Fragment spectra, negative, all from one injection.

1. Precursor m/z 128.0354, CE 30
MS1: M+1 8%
strong (>30%): 128.0354 [C5H6NO3- precursor]
medium (5-30%): 84.9386 85.0294 [C4H5O2- (loss of HNCO)]
weak (<5%): 41.9985 [CNO- (loss of C4H6O2)] 101.0249 [C4H5O3- (loss of HCN)] 85.0044 77.9500 57.0347 [C3H5O- (loss of C2HNO2)]
Result: Ion formula C5H6NO3-; adduct and structure open. Confidence 0.98. Retention time: 4.6 min.

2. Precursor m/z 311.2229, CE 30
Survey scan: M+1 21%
strong (>30%): 311.2233 [C18H31O4- precursor]
medium (5-30%): 293.2118 [C18H29O3- (loss of H2O)] 199.8514
weak (<5%): 162.8424 275.2027 [C18H27O2- (loss of 2 H2O)] 171.1049 301.8908 59.9854
Result: C18H31O4-; most likely C18H32O4 as [M-H]-. No structure assigned. Confidence 0.83. Retention time: 4.6 min.

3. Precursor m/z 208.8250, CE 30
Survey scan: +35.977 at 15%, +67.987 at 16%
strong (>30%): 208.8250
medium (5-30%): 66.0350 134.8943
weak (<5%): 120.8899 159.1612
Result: Reads as inorganic or metal-containing ion. This scan alone may not settle the call. Confidence 0.78. Retention time: 4.6 min.

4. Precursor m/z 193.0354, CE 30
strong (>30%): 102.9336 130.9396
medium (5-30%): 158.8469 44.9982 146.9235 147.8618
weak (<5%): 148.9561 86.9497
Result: Best ion formula, uncertain: C6H9O7-. The call may need more than this one scan. Much of the strong signal is not assigned to this ion. The spectrum may be mixed. Retention time: 4.7 min.

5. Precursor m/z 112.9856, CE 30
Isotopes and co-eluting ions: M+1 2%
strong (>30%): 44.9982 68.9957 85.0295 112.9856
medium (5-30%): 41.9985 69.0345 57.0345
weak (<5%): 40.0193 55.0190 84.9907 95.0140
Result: Ion formula C2F3O2-; adduct and structure open. Retention time: 4.7 min.

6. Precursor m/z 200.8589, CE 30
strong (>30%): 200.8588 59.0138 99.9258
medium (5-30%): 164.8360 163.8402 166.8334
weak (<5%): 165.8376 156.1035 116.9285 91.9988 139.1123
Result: Reads as inorganic or metal-containing ion. Confidence 0.80. The spectrum may be mixed. Retention time: 4.7 min.

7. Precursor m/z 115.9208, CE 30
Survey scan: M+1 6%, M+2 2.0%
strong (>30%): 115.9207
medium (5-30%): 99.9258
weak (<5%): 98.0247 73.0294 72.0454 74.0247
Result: No confident formula. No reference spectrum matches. Retention time: 4.7 min.

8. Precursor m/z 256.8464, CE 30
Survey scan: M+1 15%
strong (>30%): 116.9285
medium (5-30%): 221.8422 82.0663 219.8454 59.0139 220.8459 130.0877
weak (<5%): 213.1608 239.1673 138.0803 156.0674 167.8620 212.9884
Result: Reads as inorganic or metal-containing ion. Confidence 0.80. Retention time: 4.7 min.

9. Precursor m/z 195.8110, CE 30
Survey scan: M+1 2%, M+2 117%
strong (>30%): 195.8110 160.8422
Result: Reads as inorganic or metal-containing ion. This scan alone may not settle the call. Confidence 0.74. Retention time: 4.7 min.

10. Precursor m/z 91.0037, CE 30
strong (>30%): 44.9982 [CHO2- (loss of CH2O2)]
Result: Ion formula C2H3O4-; adduct and structure open. This scan alone may not settle the call. Confidence 0.96. Retention time: 4.7 min.

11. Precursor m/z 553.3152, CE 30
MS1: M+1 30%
strong (>30%): 255.2332 [C16H31O2-]
medium (5-30%): 87.0451 [C4H7O2-]
weak (<5%): 152.9959 [C3H6O5P-] 255.1984 223.0388 241.2195
Result: Best ion formula, uncertain: C26H50O10P-. Retention time: 4.7 min.

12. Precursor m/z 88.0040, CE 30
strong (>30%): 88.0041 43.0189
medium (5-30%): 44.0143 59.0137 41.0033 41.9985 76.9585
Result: Mass differences fit CO2 to 44.0143, CH2O2 to 41.9985. Small ions: 41.0033 C2HO-. No confident formula. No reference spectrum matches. Retention time: 4.7 min.

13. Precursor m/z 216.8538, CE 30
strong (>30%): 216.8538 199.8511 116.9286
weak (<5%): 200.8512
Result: Reads as inorganic or metal-containing ion. Confidence 0.80. Retention time: 4.7 min.

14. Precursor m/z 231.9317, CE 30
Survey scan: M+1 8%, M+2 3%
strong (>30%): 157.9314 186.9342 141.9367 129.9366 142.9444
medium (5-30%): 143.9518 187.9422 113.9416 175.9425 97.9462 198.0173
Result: Reads as inorganic or metal-containing ion. Confidence 0.80. Retention time: 4.7 min.

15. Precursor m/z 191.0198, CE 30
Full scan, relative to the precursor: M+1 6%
strong (>30%): 111.0088 [C5H3O3- (loss of CH4O4)] 102.9488 87.0087 [C3H3O3- (loss of C3H4O4)]
medium (5-30%): 85.0293 [C4H5O2- (loss of C2H2O5)] 145.8646 146.9599 191.0201 [C6H7O7- precursor] 146.9391 86.9386 129.0193 [C5H5O4- (loss of CH2O3)] 61.9886 100.9546 57.0346 [C3H5O- (loss of C3H2O6)]
weak (<5%): 146.8996
Result: [M-H]- of C6H8O7; best candidate, uncertain: Citric acid, O=C(O)CC(O)(CC(=O)O)C(=O)O. Confidence 0.56. Retention time: 4.7 min.
Possible structures for C6H8O7 [M-H]- (probability): Citric acid, O=C(O)CC(O)(CC(=O)O)C(=O)O 0.56; other 0.44

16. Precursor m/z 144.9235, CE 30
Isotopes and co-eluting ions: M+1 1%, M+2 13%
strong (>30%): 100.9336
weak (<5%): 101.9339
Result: Reads as inorganic or metal-containing ion. This scan alone may not settle the call. Confidence 0.78. Retention time: 4.7 min.

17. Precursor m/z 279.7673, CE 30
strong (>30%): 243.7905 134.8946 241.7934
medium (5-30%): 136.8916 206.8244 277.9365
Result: Reads as inorganic or metal-containing ion. Confidence 0.80. Retention time: 4.7 min.

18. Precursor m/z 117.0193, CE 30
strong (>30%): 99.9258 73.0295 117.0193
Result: Ion formula C4H5O4-; adduct and structure open. The spectrum may be mixed. Retention time: 4.7 min.

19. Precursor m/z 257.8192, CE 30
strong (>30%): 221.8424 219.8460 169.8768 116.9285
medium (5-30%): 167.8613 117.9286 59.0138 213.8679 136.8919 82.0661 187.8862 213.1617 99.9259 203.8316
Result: Reads as inorganic or metal-containing ion. Confidence 0.80. The spectrum may be mixed. Retention time: 4.7 min.

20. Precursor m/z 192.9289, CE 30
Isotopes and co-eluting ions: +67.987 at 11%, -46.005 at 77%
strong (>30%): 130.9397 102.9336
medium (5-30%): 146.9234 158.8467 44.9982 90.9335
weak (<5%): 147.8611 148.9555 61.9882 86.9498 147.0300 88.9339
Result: Reads as inorganic or metal-containing ion. Confidence 0.80. Retention time: 4.7 min.

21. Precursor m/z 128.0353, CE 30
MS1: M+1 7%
strong (>30%): 128.0354 [C5H6NO3- precursor]
medium (5-30%): 84.9387 85.0293 [C4H5O2- (loss of HNCO)]
weak (<5%): 41.9985 [CNO- (loss of C4H6O2)] 85.0047 101.0242 [C4H5O3- (loss of HCN)] 83.9524 82.0138
Result: Ion formula C5H6NO3-; adduct and structure open. Confidence 0.98. Retention time: 4.7 min.

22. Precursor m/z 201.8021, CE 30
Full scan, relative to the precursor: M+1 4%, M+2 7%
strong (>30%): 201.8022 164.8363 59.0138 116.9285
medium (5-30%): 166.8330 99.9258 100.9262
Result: Reads as inorganic or metal-containing ion. Confidence 0.80. Retention time: 4.7 min.

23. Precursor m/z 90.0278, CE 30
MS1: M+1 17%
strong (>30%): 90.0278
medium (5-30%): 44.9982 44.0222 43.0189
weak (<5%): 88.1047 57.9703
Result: Ion formula C3H5O3-; adduct and structure open. What was isolated is the M+1 isotope of that ion. Confidence 0.98. Retention time: 4.7 min.

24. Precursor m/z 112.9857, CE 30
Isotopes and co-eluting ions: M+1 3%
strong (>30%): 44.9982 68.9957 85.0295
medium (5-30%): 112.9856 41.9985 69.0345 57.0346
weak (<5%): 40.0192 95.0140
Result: Ion formula C2F3O2-; adduct and structure open. Retention time: 4.7 min.

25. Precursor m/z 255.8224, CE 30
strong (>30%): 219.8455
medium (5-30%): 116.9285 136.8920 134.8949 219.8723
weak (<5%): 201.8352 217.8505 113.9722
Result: Reads as inorganic or metal-containing ion. Confidence 0.80. Retention time: 4.7 min.

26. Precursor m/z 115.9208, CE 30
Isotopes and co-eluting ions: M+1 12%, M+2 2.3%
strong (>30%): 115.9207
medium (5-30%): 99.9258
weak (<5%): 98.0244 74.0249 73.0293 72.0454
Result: No confident formula. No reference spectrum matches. Retention time: 4.7 min.

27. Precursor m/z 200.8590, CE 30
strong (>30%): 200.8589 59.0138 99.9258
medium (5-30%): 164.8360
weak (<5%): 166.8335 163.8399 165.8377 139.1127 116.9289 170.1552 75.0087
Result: Reads as inorganic or metal-containing ion. Confidence 0.80. The spectrum may be mixed. Retention time: 4.7 min.

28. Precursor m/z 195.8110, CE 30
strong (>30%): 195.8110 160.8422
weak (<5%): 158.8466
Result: Reads as inorganic or metal-containing ion. This scan alone may not settle the call. Confidence 0.74. Retention time: 4.7 min.

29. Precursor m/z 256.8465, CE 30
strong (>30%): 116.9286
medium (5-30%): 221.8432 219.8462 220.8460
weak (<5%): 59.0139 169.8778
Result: Reads as inorganic or metal-containing ion. Confidence 0.80. Retention time: 4.7 min.

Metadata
Source: Lacticaseibacillus casei
Instrument: Thermo Orbitrap Exploris 120
This injection: time: 2 hours; method: negative ion mode, reversed phase; treatment: hydrogen peroxide oxidative stress; material: bacterial cells; dose: 1.5 mM; genotype: evolved strain; medium: MRS
Title: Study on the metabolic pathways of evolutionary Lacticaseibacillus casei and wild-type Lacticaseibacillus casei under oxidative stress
